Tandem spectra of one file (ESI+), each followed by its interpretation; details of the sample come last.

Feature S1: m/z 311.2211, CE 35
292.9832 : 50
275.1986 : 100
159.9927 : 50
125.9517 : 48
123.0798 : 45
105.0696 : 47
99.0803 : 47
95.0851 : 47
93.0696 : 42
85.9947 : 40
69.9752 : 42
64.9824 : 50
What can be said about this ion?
Ion formula C18H31O4+; adduct and structure open. This scan alone may not settle the call. Confidence 0.93. Observed at 114 s.
Fragment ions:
- 93.0696: C7H9+
- 95.0851: C7H11+
- 99.0803: C6H11O+
- 105.0696: C8H9+
- 123.0798: C8H11O+
- 275.1986: C18H27O2+ (2 H2O lost)

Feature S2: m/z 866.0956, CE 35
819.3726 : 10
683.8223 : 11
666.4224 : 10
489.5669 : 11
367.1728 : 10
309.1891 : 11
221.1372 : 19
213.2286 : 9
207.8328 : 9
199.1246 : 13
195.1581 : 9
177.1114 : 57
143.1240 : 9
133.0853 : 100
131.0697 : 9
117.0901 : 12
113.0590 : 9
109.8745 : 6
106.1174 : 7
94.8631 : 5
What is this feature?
Formula: undetermined. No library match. The spectrum may be mixed. Observed at 119 s.

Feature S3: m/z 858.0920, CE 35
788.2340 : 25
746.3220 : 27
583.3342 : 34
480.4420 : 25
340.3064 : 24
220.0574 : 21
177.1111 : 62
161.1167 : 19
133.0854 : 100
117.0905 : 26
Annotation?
Formula: undetermined. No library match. Observed at 123 s.

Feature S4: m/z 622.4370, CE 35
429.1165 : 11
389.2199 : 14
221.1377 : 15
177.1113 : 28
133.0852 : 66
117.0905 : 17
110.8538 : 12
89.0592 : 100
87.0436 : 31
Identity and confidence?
Formula: undetermined. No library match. The spectrum may be mixed. Observed at 154 s.

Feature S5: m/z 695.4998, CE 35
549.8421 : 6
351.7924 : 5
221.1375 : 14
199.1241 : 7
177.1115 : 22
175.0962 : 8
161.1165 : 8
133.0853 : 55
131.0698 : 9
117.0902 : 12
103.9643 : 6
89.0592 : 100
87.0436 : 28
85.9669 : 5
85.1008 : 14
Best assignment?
Formula: undetermined. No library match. The spectrum may be mixed. Observed at 121 s.

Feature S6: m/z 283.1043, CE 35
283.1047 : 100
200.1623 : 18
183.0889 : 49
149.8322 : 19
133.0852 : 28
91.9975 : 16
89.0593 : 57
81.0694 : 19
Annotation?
[M+Na]+ of C14H16N2O3; a weak lead is cyclo(tyrosyl-prolyl), O=C1NC(Cc2ccc(O)cc2)C(=O)N2CCCC12 or something close to it. Class: Carboxylic acids and derivatives. Confidence 0.52. Observed at 134 s.
Fragment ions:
- 81.0694: C6H9+
- 183.0889: C10H12N2Na+
- 283.1047: C14H16N2NaO3+ precursor
Ranked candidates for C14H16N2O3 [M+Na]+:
- 0.52 cyclo(tyrosyl-prolyl), O=C1NC(Cc2ccc(O)cc2)C(=O)N2CCCC12
- 0.48 other

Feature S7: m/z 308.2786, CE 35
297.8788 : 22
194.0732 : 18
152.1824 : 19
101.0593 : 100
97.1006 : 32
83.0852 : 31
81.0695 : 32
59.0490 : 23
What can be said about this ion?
Formula: undetermined. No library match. Observed at 107 s.

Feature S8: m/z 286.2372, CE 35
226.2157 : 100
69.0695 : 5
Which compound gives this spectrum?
Likely formula C16H31NO3 ([M+H]+, ion C16H32NO3+). Confidence 0.72. Observed at 113 s.
Fragment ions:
- 69.0695: C5H9+
- 226.2157: C14H28NO+ (C2H4O2 lost)
Ranked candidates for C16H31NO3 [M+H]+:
- 0.12 14-acetamidotetradecanoic acid, CC(=O)NCCCCCCCCCCCCCC(=O)O
- 0.88 other

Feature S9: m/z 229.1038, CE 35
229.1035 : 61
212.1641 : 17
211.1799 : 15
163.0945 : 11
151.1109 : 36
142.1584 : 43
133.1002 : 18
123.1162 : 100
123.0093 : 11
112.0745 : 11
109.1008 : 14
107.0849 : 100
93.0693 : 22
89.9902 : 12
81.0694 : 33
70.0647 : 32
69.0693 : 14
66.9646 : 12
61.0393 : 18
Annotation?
Formula: undetermined. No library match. The spectrum may be mixed. Observed at 140 s.

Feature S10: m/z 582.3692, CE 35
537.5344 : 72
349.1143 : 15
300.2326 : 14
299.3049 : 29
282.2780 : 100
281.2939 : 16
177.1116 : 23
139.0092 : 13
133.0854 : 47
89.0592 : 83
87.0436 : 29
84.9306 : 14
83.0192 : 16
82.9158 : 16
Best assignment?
Formula: undetermined. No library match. The spectrum may be mixed. Observed at 83 s.

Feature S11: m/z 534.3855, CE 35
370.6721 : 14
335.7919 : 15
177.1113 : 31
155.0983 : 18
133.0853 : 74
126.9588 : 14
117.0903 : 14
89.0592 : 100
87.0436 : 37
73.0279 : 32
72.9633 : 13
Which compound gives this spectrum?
Formula: undetermined. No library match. The spectrum may be mixed. Observed at 153 s.

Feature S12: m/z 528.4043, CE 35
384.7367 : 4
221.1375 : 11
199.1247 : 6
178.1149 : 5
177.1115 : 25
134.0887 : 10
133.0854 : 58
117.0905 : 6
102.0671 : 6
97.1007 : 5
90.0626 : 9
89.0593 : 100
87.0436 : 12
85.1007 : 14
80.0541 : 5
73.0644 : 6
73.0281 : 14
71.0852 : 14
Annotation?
Formula: undetermined. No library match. The spectrum may be mixed. Observed at 108 s.

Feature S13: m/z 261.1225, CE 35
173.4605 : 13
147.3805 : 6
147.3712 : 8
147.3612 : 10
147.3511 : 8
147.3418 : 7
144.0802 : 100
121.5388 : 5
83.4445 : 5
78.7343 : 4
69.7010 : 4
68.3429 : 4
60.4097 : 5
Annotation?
Likely formula C14H16N2O3 ([M+H]+, ion C14H17N2O3+). This scan alone may not settle the call. Confidence 0.71. Observed at 137 s.
Fragment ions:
- 144.0802: C10H10N+

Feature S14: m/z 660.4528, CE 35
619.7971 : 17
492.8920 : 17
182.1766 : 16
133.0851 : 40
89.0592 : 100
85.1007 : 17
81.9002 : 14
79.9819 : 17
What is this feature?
Formula: undetermined. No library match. Observed at 136 s.

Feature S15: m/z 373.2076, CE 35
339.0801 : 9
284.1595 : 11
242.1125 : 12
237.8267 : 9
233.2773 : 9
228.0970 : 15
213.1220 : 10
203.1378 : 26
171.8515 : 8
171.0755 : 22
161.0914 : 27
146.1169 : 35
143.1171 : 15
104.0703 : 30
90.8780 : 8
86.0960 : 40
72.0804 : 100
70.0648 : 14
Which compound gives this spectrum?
Formula candidates: C16H29N4O6+ (81% of fragment height). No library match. Observed at 155 s.

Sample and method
Organism or sample type: Homo sapiens
MS platform: Obitrap ID-X Tribrid
Decomposition stage: Skeletonised
Clinical group: deceased body donor
Time: 790 days post-mortem
Material: tibial bone
Method: HILIC, positive ESI, metabolomics
Title: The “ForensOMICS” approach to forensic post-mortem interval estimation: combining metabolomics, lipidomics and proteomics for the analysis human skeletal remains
